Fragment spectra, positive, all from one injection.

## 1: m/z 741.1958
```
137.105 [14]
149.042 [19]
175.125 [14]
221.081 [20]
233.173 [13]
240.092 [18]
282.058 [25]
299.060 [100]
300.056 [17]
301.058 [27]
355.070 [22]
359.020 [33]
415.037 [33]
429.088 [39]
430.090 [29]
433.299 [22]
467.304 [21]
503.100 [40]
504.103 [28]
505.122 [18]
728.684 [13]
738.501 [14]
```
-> Likely siloxane background ion. This scan alone may not settle the call. Estimated probability 0.93. RT 387 s.

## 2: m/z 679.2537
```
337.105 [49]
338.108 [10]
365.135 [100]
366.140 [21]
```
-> Unknown. RT 389 s.

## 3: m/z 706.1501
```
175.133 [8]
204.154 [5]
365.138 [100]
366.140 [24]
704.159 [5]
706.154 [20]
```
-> Ranked ion formulas (unconfirmed): C31H32NO16S+, score 0.09. RT 401 s.

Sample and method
MS platform: maXis
Sample metadata: run type: blank
Dataset: DrugMetabolism
MassIVE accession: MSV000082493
